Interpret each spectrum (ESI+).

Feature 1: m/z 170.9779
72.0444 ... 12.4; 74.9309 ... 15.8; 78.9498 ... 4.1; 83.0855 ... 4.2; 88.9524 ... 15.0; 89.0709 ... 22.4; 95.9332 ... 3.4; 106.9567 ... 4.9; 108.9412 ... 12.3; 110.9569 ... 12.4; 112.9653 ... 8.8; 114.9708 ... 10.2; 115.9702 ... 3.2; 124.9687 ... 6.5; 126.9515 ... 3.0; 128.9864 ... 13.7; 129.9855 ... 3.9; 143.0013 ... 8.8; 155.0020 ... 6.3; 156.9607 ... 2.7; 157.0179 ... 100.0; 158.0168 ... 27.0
Neutral losses: C2H4O2 to 110.9569. RT = 14.1 min

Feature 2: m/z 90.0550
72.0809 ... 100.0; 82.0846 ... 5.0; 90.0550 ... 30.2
Composition C3H8NO2+; not identified further. A better scan would help confirm this. RT = 14.1 min

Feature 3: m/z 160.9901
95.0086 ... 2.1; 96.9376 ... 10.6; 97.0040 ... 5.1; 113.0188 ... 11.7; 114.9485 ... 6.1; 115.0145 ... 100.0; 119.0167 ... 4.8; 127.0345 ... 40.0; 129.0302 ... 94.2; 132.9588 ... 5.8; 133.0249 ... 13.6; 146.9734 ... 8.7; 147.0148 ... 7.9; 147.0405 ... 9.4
Probably not a sample metabolite as such: magnesium adduct ion, MgC7H5OS+. (p = 0.63). RT = 14.1 min

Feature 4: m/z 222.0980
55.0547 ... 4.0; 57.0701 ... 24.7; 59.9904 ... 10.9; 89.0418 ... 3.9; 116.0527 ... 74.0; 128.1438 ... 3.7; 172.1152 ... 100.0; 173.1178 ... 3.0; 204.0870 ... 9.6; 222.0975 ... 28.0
Fragment formulas: 204.0870 C9H18NS2+, 172.1152 C9H18NS+, 116.0527 C5H10NS+, 59.9904 CH2NS+, 57.0701 C4H9+, 55.0547 C4H7+. [M+H]+ of C9H19NOS2; best candidate, uncertain: hydroxy N,N-dibutylcarbamodithioate, CCCCN(CCCC)C(=S)SO. (p = 0.60). RT = 14.1 min.
Possible structures for C9H19NOS2 [M+H]+ (probability): hydroxy N,N-dibutylcarbamodithioate, CCCCN(CCCC)C(=S)SO 60%; something else 40%

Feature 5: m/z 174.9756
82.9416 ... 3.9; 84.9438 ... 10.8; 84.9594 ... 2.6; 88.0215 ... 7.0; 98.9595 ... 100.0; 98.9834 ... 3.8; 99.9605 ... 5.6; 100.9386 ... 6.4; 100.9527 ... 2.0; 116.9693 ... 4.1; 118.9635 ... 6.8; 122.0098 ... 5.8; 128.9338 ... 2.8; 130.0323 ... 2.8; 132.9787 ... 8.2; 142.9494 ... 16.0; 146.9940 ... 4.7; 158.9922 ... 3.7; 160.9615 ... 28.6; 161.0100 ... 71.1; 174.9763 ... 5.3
Likely inorganic or metal-containing ion. (p = 0.80). RT = 14.1 min

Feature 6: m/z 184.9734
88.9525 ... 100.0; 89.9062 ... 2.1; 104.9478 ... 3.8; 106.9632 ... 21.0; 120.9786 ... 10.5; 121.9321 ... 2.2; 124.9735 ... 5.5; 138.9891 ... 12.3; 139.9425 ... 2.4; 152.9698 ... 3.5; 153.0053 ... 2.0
Likely inorganic or metal-containing ion. (p = 0.80). RT = 14.1 min

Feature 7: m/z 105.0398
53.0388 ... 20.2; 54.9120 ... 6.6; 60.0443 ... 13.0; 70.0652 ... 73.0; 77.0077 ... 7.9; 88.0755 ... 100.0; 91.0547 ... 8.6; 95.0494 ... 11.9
No annotation. RT = 14.1 min

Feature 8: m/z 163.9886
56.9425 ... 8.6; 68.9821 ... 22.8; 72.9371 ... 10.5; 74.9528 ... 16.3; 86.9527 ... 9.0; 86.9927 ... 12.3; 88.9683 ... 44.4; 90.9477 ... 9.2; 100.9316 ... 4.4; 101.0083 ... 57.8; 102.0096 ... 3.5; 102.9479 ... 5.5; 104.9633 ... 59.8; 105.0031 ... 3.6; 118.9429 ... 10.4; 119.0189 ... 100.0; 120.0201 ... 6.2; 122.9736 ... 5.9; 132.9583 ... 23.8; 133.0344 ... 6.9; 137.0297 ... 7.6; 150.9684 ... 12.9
Likely inorganic or metal-containing ion. (p = 0.80). RT = 14.1 min

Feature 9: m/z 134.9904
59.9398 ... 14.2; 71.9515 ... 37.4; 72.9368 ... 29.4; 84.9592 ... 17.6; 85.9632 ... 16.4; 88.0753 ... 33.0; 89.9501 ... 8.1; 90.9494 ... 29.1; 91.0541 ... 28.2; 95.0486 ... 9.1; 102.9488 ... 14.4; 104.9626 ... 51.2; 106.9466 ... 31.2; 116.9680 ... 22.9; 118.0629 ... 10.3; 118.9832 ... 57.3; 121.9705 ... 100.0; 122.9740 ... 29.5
Likely inorganic or metal-containing ion. (p = 0.80). RT = 14.1 min

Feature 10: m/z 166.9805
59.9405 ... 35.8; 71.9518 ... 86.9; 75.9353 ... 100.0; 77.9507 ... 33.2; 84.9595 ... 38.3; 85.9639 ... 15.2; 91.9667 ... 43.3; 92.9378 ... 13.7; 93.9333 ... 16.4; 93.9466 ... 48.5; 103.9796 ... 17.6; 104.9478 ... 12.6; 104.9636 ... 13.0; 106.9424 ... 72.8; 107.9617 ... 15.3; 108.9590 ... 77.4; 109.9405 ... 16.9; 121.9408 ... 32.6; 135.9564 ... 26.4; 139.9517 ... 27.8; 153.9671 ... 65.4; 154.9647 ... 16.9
Likely inorganic or metal-containing ion. (p = 0.80). RT = 14.1 min

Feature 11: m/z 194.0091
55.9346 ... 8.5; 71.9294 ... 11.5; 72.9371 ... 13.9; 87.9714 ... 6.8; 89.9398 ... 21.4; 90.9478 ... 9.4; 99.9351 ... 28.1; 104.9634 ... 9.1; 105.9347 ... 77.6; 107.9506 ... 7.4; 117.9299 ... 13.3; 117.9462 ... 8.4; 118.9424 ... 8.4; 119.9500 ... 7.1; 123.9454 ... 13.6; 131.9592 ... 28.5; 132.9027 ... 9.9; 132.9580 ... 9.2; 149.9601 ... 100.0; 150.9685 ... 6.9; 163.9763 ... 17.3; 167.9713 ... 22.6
Likely inorganic or metal-containing ion. (p = 0.80). RT = 14.1 min

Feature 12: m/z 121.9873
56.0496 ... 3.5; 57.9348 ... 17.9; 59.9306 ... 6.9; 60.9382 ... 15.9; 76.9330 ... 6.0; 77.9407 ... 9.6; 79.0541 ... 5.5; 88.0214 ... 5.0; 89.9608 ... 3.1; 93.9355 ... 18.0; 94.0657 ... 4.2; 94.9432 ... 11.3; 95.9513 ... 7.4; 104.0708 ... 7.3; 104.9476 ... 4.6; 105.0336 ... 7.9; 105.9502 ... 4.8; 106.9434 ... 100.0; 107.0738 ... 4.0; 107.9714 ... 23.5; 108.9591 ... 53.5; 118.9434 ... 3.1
Likely inorganic or metal-containing ion. (p = 0.80). RT = 14.1 min

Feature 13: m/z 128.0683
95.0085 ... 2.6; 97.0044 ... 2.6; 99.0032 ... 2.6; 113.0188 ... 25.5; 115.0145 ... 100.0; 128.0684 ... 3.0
Composition C4H11NNaO2+; not identified further. Another ion of the same compound would help confirm this. Much of the strong signal is not assigned to this ion. RT = 14.1 min

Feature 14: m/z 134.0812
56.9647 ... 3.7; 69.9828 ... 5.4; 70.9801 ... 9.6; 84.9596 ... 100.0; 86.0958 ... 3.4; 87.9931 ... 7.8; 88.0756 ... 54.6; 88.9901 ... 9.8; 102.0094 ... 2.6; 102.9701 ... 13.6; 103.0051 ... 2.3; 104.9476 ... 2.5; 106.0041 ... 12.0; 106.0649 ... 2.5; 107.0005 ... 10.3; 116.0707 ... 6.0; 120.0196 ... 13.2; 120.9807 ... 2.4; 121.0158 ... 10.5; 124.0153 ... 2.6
Neutral losses: CH2O2 to 88.0756. Fragments: 116.0707 C5H10NO2+, 88.0756 C4H10NO+. Ion C5H12NO3+, likely [M+H]+ of C5H11NO3; structure open. Much of the strong signal is not assigned to this ion. RT = 14.1 min

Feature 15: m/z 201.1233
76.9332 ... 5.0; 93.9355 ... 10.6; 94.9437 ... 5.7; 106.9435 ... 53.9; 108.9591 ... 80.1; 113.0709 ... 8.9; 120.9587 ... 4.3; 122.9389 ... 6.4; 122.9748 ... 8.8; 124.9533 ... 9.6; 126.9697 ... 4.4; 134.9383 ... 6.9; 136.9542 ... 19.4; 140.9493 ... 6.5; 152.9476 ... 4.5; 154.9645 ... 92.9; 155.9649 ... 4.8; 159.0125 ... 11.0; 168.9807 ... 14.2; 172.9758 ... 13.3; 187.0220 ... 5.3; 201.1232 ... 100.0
Likely inorganic or metal-containing ion. (p = 0.80). RT = 14.1 min

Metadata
Organism: Mus musculus
MS platform: Q Exactive HF
Material: pancreatic islets
Dataset: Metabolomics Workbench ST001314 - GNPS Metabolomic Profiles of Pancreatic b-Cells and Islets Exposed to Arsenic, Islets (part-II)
